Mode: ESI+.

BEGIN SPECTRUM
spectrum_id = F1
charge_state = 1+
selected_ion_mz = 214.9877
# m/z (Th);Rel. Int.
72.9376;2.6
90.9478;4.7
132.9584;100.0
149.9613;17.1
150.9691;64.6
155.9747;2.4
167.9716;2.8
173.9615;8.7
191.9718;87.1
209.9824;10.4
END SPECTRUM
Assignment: Likely inorganic or metal-containing ion. Observed at 6.8 min.

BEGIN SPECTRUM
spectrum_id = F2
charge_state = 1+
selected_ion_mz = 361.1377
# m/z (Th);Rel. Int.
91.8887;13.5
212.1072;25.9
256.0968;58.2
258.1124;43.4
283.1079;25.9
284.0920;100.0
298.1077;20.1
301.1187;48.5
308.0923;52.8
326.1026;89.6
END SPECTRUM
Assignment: No confident match or formula. Observed at 6.4 min.

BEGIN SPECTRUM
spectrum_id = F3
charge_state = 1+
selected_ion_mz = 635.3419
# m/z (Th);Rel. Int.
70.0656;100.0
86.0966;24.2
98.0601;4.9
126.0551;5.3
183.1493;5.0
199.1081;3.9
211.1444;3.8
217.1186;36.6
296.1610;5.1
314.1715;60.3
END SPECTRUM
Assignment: Best ion formula, uncertain: C30H47N6O9+. Observed at 6.0 min.
Peak assignments: 314.1715 C14H24N3O5+; 296.1610 C14H22N3O4+; 217.1186 C9H17N2O4+; 183.1493 C10H19N2O+; 126.0551 C6H8NO2+; 98.0601 C5H8NO+; 86.0966 C5H12N+; 70.0656 C4H8N+

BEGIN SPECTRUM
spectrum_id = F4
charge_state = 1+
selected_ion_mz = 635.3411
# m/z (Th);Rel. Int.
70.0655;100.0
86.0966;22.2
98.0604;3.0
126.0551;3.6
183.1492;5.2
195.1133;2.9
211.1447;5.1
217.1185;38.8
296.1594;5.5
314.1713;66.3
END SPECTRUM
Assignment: Best ion formula, uncertain: C30H47N6O9+. Observed at 6.1 min.
Peak assignments: 314.1713 C14H24N3O5+; 217.1185 C9H17N2O4+; 211.1447 C11H19N2O2+; 183.1492 C10H19N2O+; 86.0966 C5H12N+; 70.0655 C4H8N+

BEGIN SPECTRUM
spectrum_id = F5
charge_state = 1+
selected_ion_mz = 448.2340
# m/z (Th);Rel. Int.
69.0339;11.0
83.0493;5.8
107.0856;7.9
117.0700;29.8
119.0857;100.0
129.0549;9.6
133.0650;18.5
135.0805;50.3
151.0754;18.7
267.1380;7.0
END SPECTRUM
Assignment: Likely formula C24H30O7 ([M+NH4]+, ion C24H34NO7+). Observed at 9.4 min.
Peak assignments: 267.1380 C18H19O2+; 151.0754 C9H11O2+; 135.0805 C9H11O+; 133.0650 C9H9O+; 129.0549 C6H9O3+; 119.0857 C9H11+; 117.0700 C9H9+; 107.0856 C8H11+; 83.0493 C5H7O+; 69.0339 C4H5O+

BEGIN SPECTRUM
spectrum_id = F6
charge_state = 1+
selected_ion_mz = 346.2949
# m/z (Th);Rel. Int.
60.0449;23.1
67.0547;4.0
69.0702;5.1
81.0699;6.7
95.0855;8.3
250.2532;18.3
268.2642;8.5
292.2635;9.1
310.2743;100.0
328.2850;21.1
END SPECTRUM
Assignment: Likely formula C19H39NO4 ([M+H]+, ion C19H40NO4+). Observed at 9.6 min.
Peak assignments: 328.2850 C19H38NO3+ loss of H2O; 310.2743 C19H36NO2+ loss of 2 H2O; 292.2635 C19H34NO+ loss of 3 H2O; 268.2642 C17H34NO+ loss of C2H6O3; 250.2532 C17H32N+ loss of C2H8O4; 95.0855 C7H11+; 81.0699 C6H9+; 69.0702 C5H9+; 60.0449 C2H6NO+

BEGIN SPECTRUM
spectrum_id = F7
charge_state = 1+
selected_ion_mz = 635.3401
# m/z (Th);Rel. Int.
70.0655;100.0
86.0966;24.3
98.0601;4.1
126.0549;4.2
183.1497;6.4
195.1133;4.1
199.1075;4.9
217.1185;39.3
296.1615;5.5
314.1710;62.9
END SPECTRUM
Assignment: Best ion formula, uncertain: C30H47N6O9+. Observed at 6.2 min.
Peak assignments: 314.1710 C14H24N3O5+; 296.1615 C14H22N3O4+; 217.1185 C9H17N2O4+; 199.1075 C9H15N2O3+; 195.1133 C10H15N2O2+; 183.1497 C10H19N2O+; 126.0549 C6H8NO2+; 98.0601 C5H8NO+; 86.0966 C5H12N+; 70.0655 C4H8N+

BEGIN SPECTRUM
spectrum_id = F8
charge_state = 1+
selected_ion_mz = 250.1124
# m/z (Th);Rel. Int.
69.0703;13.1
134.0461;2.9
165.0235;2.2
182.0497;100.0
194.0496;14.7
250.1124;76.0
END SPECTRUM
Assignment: [M+H]+ of C11H15N5S; best candidate, uncertain: N-(3-methylbut-2-enyl)-2-methylsulfanyl-7H-purin-6-amine, CSc1nc(NCC=C(C)C)c2[nH]cnc2n1. Observed at 8.8 min.
Possible structures for C11H15N5S [M+H]+ (probability): N-(3-methylbut-2-enyl)-2-methylsulfanyl-7H-purin-6-amine, CSc1nc(NCC=C(C)C)c2[nH]cnc2n1: 0.62; other: 0.38
Peak assignments: 250.1124 C11H16N5S+ (precursor); 194.0496 C7H8N5S+ loss of C4H8; 182.0497 C6H8N5S+ loss of C5H8; 69.0703 C5H9+

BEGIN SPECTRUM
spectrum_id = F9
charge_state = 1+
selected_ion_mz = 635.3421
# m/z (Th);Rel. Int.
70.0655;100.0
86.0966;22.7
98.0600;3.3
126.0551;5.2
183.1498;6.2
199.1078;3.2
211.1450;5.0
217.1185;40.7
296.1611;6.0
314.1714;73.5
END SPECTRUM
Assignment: Best ion formula, uncertain: C30H47N6O9+. Observed at 6.2 min.
Peak assignments: 314.1714 C14H24N3O5+; 296.1611 C14H22N3O4+; 217.1185 C9H17N2O4+; 211.1450 C11H19N2O2+; 183.1498 C10H19N2O+; 126.0551 C6H8NO2+; 86.0966 C5H12N+; 70.0655 C4H8N+

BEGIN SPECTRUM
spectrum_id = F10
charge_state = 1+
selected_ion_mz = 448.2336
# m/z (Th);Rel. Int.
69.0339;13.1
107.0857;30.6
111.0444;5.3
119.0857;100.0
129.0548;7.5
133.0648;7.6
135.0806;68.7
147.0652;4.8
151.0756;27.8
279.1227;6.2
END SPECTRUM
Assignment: Likely formula C24H30O7 ([M+NH4]+, ion C24H34NO7+). Observed at 9.3 min.
Peak assignments: 279.1227 C15H19O5+; 151.0756 C9H11O2+; 147.0652 C6H11O4+; 135.0806 C9H11O+; 133.0648 C9H9O+; 129.0548 C6H9O3+; 119.0857 C9H11+; 111.0444 C6H7O2+; 107.0857 C8H11+; 69.0339 C4H5O+

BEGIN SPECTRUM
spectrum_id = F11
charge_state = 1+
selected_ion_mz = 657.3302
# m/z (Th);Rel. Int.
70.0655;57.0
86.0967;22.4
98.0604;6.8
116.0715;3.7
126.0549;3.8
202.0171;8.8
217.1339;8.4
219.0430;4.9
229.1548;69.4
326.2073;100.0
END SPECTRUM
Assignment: Candidate ion formulas, none certain: C40H46N2NaO5+ (score 0.62, explains 88%). The first would be C40H46N2O5 as [M+Na]+. Assuming C40H46N2NaO5+: fragment formulas: 229.1548 C11H21N2O3+, 217.1339 C13H17N2O+, 98.0604 C5H8NO+, 86.0967 C5H12N+, 70.0655 C4H8N+. Observed at 6.3 min.

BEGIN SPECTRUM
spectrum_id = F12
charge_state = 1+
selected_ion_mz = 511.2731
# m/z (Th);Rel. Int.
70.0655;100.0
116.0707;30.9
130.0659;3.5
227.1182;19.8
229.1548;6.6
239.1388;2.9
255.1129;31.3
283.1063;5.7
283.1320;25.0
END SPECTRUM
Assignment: Small ions: 116.0707 C5H10NO2+, 70.0655 C4H8N+. Possible markers: 70.0655 (proline immonium). Observed at 8.5 min.

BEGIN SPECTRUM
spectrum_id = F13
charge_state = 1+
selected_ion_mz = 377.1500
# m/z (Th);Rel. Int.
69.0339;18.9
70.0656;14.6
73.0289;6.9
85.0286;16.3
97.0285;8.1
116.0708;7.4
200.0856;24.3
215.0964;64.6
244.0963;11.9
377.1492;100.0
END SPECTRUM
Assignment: Precursor loses C6H10O5 to 215.0964. Small ions: 116.0708 C5H10NO2+, 97.0285 C5H5O2+, 85.0286 C4H5O2+, 73.0289 C3H5O2+, 70.0656 C4H8N+, 69.0339 C4H5O+. Possible markers: 70.0656 (proline immonium). Observed at 6.0 min.

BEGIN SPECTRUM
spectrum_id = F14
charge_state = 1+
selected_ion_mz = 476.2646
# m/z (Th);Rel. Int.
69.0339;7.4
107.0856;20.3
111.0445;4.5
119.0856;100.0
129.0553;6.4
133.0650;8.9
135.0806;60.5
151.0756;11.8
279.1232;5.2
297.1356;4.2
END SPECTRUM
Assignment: Best ion formula, uncertain: C26H38NO7+. Observed at 9.3 min.
Peak assignments: 279.1232 C15H19O5+; 151.0756 C9H11O2+; 135.0806 C9H11O+; 133.0650 C9H9O+; 129.0553 C6H9O3+; 119.0856 C9H11+; 111.0445 C6H7O2+; 107.0856 C8H11+; 69.0339 C4H5O+

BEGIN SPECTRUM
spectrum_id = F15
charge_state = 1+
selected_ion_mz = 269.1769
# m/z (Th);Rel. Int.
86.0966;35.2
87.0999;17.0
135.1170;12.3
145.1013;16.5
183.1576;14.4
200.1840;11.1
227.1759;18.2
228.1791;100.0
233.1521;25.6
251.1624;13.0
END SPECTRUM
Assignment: Small ions: 135.1170 C10H15+, 86.0966 C5H12N+. Possible markers: 86.0966 (leucine or isoleucine immonium). Observed at 7.2 min.

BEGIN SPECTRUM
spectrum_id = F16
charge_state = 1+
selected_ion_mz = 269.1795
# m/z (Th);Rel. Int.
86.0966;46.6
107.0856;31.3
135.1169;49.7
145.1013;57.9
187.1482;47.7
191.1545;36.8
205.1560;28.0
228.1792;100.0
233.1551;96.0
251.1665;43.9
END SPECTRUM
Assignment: Small ions: 135.1169 C10H15+, 107.0856 C8H11+, 86.0966 C5H12N+. Possible markers: 86.0966 (leucine or isoleucine immonium). Observed at 7.2 min.

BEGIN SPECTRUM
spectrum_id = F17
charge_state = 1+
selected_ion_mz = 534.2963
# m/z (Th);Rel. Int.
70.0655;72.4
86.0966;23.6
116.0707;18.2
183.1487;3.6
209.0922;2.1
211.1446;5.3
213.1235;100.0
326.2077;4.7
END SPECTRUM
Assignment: Candidate ion formulas, none certain: C31H40N3O5+ (score 0.40, explains 91%). Small ions: 116.0707 C5H10NO2+, 86.0966 C5H12N+, 70.0655 C4H8N+. Possible markers: 86.0966 (leucine or isoleucine immonium), 70.0655 (proline immonium). Observed at 6.5 min.

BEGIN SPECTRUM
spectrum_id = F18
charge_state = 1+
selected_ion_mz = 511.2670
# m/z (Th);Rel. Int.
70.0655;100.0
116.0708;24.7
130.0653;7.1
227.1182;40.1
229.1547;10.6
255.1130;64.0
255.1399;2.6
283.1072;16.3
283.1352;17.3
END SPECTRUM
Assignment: Small ions: 130.0653 C9H8N+, 116.0708 C5H10NO2+, 70.0655 C4H8N+. Possible markers: 70.0655 (proline immonium). Observed at 8.5 min.

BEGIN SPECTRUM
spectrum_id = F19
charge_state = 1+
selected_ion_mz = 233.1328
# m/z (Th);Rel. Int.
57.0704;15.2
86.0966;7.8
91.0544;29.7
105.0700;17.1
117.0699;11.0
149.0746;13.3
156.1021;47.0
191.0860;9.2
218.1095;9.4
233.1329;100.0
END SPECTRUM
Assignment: Precursor loses C3H6 to 191.0860. Small ions: 156.1021 C8H14NO2+, 86.0966 C5H12N+, 57.0704 C4H9+. Possible markers: 86.0966 (leucine or isoleucine immonium). Observed at 7.7 min.

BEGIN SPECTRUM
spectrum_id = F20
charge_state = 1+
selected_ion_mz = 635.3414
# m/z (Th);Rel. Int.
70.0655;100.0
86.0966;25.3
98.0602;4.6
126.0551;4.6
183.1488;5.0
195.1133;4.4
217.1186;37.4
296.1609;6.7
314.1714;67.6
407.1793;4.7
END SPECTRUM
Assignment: Likely formula C30H46N6O9 ([M+H]+, ion C30H47N6O9+). Observed at 5.8 min.
Possible structures for C30H46N6O9 [M+H]+ (probability): CC(C)CC(NC(=O)C1CCCN1C(=O)C1CCC(=O)N1)C(=O)N1CCCC1C(=O)N1CCCC1C(=O)NC(C(=O)O)C(C)O (in silico): 0.12; other: 0.88
Peak assignments: 314.1714 C14H24N3O5+; 296.1609 C14H22N3O4+; 217.1186 C9H17N2O4+; 195.1133 C10H15N2O2+; 183.1488 C10H19N2O+; 126.0551 C6H8NO2+; 98.0602 C5H8NO+; 86.0966 C5H12N+; 70.0655 C4H8N+

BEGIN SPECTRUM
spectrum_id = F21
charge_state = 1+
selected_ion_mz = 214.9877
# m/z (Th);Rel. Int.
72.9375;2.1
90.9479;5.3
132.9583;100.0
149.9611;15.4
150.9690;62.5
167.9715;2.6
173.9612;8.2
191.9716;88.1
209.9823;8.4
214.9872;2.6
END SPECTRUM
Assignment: Likely inorganic or metal-containing ion. Observed at 6.1 min.

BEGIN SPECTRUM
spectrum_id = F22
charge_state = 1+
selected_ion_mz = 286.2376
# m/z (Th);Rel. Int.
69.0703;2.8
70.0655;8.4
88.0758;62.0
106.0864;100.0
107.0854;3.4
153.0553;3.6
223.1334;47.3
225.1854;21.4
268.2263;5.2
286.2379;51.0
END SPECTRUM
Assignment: A weak lead: FA 12:1 amide of diethanolamine, C16H31NO3, [M+H]+. Observed at 7.9 min.
Peak assignments: 286.2379 C16H32NO3+ (precursor); 225.1854 C14H25O2+ loss of C2H7NO; 106.0864 C4H12NO2+; 88.0758 C4H10NO+; 70.0655 C4H8N+

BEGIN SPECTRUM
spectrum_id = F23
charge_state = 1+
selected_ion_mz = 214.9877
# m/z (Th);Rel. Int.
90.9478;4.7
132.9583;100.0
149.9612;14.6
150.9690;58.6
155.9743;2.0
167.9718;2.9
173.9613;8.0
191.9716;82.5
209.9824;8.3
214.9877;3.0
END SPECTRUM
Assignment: Likely inorganic or metal-containing ion. Observed at 6.5 min.

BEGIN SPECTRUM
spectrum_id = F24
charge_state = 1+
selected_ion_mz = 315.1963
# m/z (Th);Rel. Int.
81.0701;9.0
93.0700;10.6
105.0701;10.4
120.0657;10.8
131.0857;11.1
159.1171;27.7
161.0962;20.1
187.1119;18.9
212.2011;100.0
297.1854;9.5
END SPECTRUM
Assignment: The ion is C20H27O3+. Much of the strong signal is not assigned to this ion. Observed at 8.6 min.

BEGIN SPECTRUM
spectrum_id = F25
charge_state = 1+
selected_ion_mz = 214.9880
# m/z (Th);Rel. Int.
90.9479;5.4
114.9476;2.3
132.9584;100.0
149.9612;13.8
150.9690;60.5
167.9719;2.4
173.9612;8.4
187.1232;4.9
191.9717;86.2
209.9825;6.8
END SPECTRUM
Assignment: Likely inorganic or metal-containing ion. Observed at 5.9 min.

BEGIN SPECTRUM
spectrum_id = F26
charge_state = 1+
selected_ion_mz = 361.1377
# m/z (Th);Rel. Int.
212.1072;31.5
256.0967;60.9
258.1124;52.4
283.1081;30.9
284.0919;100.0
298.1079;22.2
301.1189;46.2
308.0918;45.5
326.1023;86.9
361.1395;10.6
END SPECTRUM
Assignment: Not annotated. Observed at 6.3 min.

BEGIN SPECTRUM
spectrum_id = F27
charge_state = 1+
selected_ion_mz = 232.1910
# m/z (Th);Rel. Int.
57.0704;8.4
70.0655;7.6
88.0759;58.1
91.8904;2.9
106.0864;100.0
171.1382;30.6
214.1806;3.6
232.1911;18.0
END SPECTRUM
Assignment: Likely N,N-bis(2-hydroxyethyl)octanamide, CCCCCCCC(=O)N(CCO)CCO (C12H25NO3, [M+H]+). Observed at 8.1 min.
Possible structures for C12H25NO3 [M+H]+ (probability): N,N-bis(2-hydroxyethyl)octanamide, CCCCCCCC(=O)N(CCO)CCO: 0.78; other: 0.22
Peak assignments: 232.1911 C12H26NO3+ (precursor); 171.1382 C10H19O2+ loss of C2H7NO; 106.0864 C4H12NO2+ (*N(CCO)CCO); 88.0759 C4H10NO+; 70.0655 C4H8N+; 57.0704 C4H9+ (*CCCC)

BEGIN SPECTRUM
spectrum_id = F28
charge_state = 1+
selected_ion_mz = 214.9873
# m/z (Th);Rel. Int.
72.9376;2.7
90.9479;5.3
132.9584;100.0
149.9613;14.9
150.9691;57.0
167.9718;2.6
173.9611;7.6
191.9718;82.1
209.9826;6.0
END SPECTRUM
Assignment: Likely inorganic or metal-containing ion. Observed at 7.0 min.

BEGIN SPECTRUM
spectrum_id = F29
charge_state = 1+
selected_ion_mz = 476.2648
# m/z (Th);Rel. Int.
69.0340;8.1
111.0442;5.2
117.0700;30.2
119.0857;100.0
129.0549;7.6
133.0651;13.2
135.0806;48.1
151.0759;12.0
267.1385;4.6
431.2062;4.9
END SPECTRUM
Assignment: Best ion formula, uncertain: C26H38NO7+. Observed at 9.4 min.
Peak assignments: 431.2062 C24H31O7+ loss of C2H7N; 267.1385 C18H19O2+; 151.0759 C9H11O2+; 135.0806 C9H11O+; 133.0651 C9H9O+; 129.0549 C6H9O3+; 119.0857 C9H11+; 117.0700 C9H9+; 111.0442 C6H7O2+; 69.0340 C4H5O+

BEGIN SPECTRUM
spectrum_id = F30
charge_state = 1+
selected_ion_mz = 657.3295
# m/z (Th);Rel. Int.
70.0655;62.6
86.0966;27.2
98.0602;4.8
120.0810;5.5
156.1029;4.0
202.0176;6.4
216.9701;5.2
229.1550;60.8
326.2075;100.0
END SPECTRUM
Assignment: Small ions: 120.0810 C8H10N+, 86.0966 C5H12N+, 70.0655 C4H8N+. Possible markers: 86.0966 (leucine or isoleucine immonium), 70.0655 (proline immonium). Observed at 6.2 min.

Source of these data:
Source given for the study: 818|Bacteroides thetaiotaomicron
Acquired on: Q Exactive
Medium: PSB
Treatment: Fries extract
Extract: C18 SPE, methanol-water (1:1)
Time: 72 h
Method: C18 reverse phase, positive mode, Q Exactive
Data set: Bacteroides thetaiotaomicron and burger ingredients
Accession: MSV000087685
